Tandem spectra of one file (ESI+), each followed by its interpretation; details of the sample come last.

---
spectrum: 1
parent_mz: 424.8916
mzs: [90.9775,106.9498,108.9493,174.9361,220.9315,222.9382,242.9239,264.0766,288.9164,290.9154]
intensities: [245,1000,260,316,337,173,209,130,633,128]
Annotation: Reads as inorganic or metal-containing ion. RT 1.1 min.

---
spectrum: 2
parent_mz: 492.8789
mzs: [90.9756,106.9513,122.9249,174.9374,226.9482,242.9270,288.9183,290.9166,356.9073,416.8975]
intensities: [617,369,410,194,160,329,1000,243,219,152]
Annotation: Reads as inorganic or metal-containing ion. RT 1.2 min.

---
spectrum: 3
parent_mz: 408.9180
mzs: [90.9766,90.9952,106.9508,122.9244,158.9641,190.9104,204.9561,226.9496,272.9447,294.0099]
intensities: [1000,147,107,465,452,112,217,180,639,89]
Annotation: Reads as inorganic or metal-containing ion. RT 1.2 min.

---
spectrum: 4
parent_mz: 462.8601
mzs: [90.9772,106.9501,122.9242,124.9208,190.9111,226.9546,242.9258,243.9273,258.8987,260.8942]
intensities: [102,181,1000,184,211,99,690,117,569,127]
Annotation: Reads as inorganic or metal-containing ion. RT 1.2 min.

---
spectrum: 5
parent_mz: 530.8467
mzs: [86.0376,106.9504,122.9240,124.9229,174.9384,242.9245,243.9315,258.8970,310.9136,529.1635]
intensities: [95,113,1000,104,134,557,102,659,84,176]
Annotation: Reads as inorganic or metal-containing ion. RT 1.2 min.

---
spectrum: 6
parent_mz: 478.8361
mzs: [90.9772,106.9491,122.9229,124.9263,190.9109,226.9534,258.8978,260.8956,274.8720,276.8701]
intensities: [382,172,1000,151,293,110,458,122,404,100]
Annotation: Reads as inorganic or metal-containing ion. RT 1.2 min.

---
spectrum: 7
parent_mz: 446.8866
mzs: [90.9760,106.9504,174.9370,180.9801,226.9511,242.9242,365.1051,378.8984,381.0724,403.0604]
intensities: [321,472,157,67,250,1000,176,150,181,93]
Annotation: Reads as inorganic or metal-containing ion. RT 1.2 min.

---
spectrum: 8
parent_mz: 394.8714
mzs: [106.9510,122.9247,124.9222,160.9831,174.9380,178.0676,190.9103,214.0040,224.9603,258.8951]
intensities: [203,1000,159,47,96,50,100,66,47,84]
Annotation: Reads as inorganic or metal-containing ion. RT 1.3 min.

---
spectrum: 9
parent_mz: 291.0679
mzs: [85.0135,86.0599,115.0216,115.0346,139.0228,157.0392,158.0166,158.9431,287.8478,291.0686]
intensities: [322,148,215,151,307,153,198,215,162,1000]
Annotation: Tentative composition C9H16NaO9+. This scan alone may not settle the call. RT 1.4 min.

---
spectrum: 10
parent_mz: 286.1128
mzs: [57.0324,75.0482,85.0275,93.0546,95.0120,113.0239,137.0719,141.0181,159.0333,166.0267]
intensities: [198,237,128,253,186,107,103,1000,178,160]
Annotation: Tentative composition C9H20NO9+. This scan alone may not settle the call. RT 1.5 min.
Fragment ions: 57.0324 C3H5O+; 85.0275 C4H5O2+; 93.0546 C3H9O3+; 95.0120 C5H3O2+; 113.0239 C5H5O3+; 141.0181 C6H5O4+

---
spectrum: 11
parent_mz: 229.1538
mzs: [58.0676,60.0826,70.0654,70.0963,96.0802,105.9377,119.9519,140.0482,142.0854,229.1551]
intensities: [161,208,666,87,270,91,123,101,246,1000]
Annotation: C11H21N2O3+; most likely C11H20N2O3 as [M+H]+. No structure assigned. RT 2.1 min.

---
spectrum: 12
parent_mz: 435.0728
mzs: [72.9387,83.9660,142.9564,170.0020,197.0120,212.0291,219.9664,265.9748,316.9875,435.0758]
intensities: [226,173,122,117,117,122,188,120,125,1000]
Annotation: Reads as inorganic or metal-containing ion. RT 2.1 min.

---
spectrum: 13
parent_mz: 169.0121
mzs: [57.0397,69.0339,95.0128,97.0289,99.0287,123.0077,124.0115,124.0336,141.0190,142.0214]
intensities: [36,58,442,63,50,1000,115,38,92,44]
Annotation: C7H5O5+; most likely C7H4O5 as [M+H]+. No structure assigned. This scan alone may not settle the call. RT 2.2 min.
Fragment ions: 69.0339 C4H5O+ (loss of C3O4); 95.0128 C5H3O2+ (loss of C2H2O3); 97.0289 C5H5O2+ (loss of C2O3)
Possible structures for C7H4O5 [M+H]+ (probability): 3-(2,5-dioxofuran-3-yl)prop-2-enoic acid, O=C(O)C=CC1=CC(=O)OC1=O (17%); 6-formyl-4-oxopyran-2-carboxylic acid, O=Cc1cc(=O)cc(C(=O)O)o1 (6%); O=Cc1cc(C(=O)O)oc(=O)c1 (in silico) (4%); O=Cc1ccc(C(=O)O)oc1=O (in silico) (3%); not listed (70%)

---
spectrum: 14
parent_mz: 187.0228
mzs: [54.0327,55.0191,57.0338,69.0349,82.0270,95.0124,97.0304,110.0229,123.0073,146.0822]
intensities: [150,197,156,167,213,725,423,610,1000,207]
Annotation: C7H7O6+; most likely C7H6O6 as [M+H]+. No structure assigned. RT 2.2 min.

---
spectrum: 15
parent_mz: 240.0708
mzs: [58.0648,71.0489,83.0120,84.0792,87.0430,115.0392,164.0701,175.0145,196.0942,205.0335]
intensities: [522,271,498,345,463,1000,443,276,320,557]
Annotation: Neutral losses: H2O + NH3 to 205.0335. Low-mass fragments fit 115.0392 C5H7O3+. RT 2.3 min.

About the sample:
Source: Nepenthes x ventrata
Instrument: Bruker Daltonics maXis series
Time: 72 h
Method: concentrated injection, positive mode
Material: leaf blade
Extract: polar (methanol buffer)
Treatment: untreated (no prey)
Title: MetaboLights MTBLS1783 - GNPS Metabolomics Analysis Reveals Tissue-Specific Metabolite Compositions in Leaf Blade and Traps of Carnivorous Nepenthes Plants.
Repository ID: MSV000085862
